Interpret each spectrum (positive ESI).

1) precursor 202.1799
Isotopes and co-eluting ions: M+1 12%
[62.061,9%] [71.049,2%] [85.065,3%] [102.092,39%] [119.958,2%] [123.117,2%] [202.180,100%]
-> [M+H]+ of C11H23NO2; a weak lead is 4-Hydroxy-1-(2-hydroxyethyl)-2,2,6,6-tetramethylpiperidine, CC1(C)CC(O)CC(C)(C)N1CCO or something close to it. Estimated probability 0.53. Observed at 262 s. Collision energy 35.
Assigned peaks: 202.180 = C11H24NO2+ precursor; 123.117 = C9H15+ (loss of C2H9NO2); 102.092 = C5H12NO+ (loss of C6H12O); 85.065 = C5H9O+ (loss of C6H15NO); 71.049 = C4H7O+ (loss of C7H17NO); 62.061 = C2H8NO+ (loss of C9H16O)
Ranked candidates for C11H23NO2 [M+H]+: 0.39 4-Hydroxy-1-(2-hydroxyethyl)-2,2,6,6-tetramethylpiperidine, CC1(C)CC(O)CC(C)(C)N1CCO; 0.04 1-(2-hydroxyethyl)-2,2,5,6-tetramethylpiperidin-4-ol, CC1C(O)CC(C)(C)N(CCO)C1C; 0.04 1-(2-hydroxyethyl)-2,2,5,5-tetramethylpiperidin-4-ol, CC1(C)CN(CCO)C(C)(C)CC1O; 0.53 other

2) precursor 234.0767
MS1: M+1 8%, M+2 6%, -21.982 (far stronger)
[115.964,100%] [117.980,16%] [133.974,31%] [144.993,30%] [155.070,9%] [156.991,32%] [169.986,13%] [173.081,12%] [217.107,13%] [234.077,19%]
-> Ion formula C7H17NNaO4S+; adduct and structure open. Another ion of the same compound would help confirm this. Much of the strong signal is not assigned to this ion. Observed at 264 s. Collision energy 35.

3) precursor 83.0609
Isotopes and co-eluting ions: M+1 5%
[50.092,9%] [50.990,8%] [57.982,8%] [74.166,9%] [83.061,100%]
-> Tentative composition C4H7N2+. Another ion of the same compound would help confirm this. Observed at 266 s. Collision energy 35.

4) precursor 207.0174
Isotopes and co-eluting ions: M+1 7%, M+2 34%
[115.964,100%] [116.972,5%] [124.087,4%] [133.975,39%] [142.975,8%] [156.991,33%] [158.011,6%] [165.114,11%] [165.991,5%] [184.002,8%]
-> Reads as inorganic or metal-containing ion. Estimated probability 0.80. Observed at 269 s. Collision energy 35.

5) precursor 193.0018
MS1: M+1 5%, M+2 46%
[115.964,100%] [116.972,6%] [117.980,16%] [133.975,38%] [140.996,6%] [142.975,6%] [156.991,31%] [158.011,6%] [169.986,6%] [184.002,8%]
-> Reads as inorganic or metal-containing ion. Estimated probability 0.80. Observed at 270 s. Collision energy 35.

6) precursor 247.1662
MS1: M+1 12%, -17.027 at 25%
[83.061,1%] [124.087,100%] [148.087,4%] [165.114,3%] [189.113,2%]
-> Tentative composition C12H19N6+. This spectrum alone may not be enough to confirm it. Estimated probability 0.83. Observed at 293 s. Collision energy 35.
Assigned peaks: 148.087 = C8H10N3+ (loss of C4H9N3); 124.087 = C6H10N3+ (loss of C6H9N3)

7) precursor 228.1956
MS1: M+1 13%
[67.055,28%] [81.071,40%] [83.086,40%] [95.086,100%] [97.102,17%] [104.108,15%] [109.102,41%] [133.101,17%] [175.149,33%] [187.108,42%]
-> Likely formula C13H25NO2 ([M+H]+, ion C13H26NO2+). A better scan would help confirm this. Estimated probability 0.80. Observed at 293 s. Collision energy 35.
Assigned peaks: 175.149 = C13H19+ (loss of 2 H2O + NH3); 133.101 = C10H13+ (loss of C3H13NO2); 109.102 = C8H13+ (loss of C5H13NO2); 104.108 = C5H14NO+ (loss of C8H12O); 97.102 = C7H13+ (loss of C6H13NO2); 95.086 = C7H11+ (loss of C6H15NO2); 83.086 = C6H11+ (loss of C7H15NO2); 81.071 = C6H9+ (loss of C7H17NO2); 67.055 = C5H7+ (loss of C8H19NO2)

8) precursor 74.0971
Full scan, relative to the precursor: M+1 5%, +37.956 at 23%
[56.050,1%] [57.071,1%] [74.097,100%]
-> Tentative composition C4H12N+. Likely class: Organonitrogen compounds. Estimated probability 0.86. Observed at 297 s. Collision energy 35.
Assigned peaks: 74.097 = C4H12N+ precursor; 57.071 = C4H9+ (loss of NH3)

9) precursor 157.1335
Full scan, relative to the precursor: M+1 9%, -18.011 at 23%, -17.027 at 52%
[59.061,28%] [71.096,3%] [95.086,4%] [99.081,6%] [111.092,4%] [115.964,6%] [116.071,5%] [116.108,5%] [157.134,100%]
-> Likely formula C8H16N2O ([M+H]+, ion C8H17N2O+). Estimated probability 0.79. Observed at 297 s. Collision energy 35.
Assigned peaks: 157.134 = C8H17N2O+ precursor; 116.108 = C6H14NO+ (loss of C2H3N); 111.092 = C6H11N2+ (loss of C2H6O); 99.081 = C6H11O+ (loss of C2H6N2); 95.086 = C7H11+ (loss of CH6N2O); 59.061 = C2H7N2+ (loss of C6H10O)

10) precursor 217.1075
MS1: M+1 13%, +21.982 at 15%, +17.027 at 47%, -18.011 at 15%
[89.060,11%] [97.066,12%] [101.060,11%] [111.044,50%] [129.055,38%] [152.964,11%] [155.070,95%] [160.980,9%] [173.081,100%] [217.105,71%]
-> Ion formula C10H17O5+; adduct and structure open. A better scan would help confirm this. Estimated probability 0.91. Observed at 301 s. Collision energy 35.
Assigned peaks: 173.081 = C8H13O4+ (loss of C2H4O); 155.070 = C8H11O3+ (loss of C2H6O2); 129.055 = C6H9O3+ (loss of C4H8O2); 111.044 = C6H7O2+ (loss of C4H10O3); 101.060 = C5H9O2+ (loss of C5H8O3); 97.066 = C6H9O+ (loss of C4H8O4); 89.060 = C4H9O2+ (loss of C6H8O3)
Ranked candidates: 0.11 bis(2-hydroxyethyl) hexanedioate, O=C(CCCCC(=O)OCCO)OCCO as [M+H-H2O]+; 0.11 Lactone G (AA-DEG), O=C1CCCCC(=O)OCCOCCO1 as [M+H]+; 0.08 6-[2-(2-hydroxyethoxy)ethoxy]-6-oxohexanoic acid, O=C(O)CCCCC(=O)OCCOCCO as [M+H-H2O]+; 0.70 other

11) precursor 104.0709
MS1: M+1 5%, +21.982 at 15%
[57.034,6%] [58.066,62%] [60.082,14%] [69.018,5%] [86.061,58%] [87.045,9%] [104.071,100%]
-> [M+H]+ of C4H9NO2; a weak lead is 3-aminoisobutanoic acid, CC(CN)C(=O)O or something close to it. Estimated probability 0.56. Observed at 303 s. Collision energy 35.
Assigned peaks: 104.071 = C4H10NO2+ precursor; 87.045 = C4H7O2+ (loss of NH3); 86.061 = C4H8NO+ (loss of H2O); 60.082 = C3H10N+ (loss of CO2); 58.066 = C3H8N+ (loss of CH2O2); 57.034 = C3H5O+ (loss of CH5NO)
Ranked candidates for C4H9NO2 [M+H]+: 0.34 3-aminoisobutanoic acid, CC(CN)C(=O)O; 0.66 other

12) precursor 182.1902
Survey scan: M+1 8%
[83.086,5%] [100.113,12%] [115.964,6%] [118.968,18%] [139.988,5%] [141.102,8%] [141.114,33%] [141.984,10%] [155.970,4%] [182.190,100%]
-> Tentative composition C12H24N+. Observed at 304 s. Collision energy 35.

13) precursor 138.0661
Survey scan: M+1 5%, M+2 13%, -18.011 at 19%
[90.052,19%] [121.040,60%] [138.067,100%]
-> Tentative composition C6H8N3O+. A better scan would help confirm this. Estimated probability 0.90. Observed at 307 s. Collision energy 35.
Assigned peaks: 138.067 = C6H8N3O+ precursor; 121.040 = C6H5N2O+ (loss of NH3)
Ranked candidates for C6H7N3O [M+H]+: 0.38 isoniazid, NNC(=O)c1ccncc1; 0.04 2,3,3a,5-tetrahydroimidazo[4,5-c]pyridin-4-one, O=C1NC=CC2=NCNC12; 0.58 other

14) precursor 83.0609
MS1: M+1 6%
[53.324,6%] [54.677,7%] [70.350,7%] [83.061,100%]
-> Tentative composition C4H7N2+. May be an in-source fragment. Observed at 309 s. Collision energy 35.

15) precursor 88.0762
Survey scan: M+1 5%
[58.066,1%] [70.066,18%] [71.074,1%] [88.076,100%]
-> Tentative composition C4H10NO+. Estimated probability 0.89. Observed at 311 s. Collision energy 35.
Assigned peaks: 88.076 = C4H10NO+ precursor; 70.066 = C4H8N+ (loss of H2O)
Ranked candidates for C4H9NO [M+H]+: 0.25 2-(1-Aziridinyl)ethanol, OCCN1CC1; 0.09 3-aminobut-3-en-2-ol, C=C(N)C(C)O; 0.08 3-amino-2-methylprop-2-en-1-ol, CC(=CN)CO; 0.58 other

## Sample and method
Sample metadata: blank or medium control
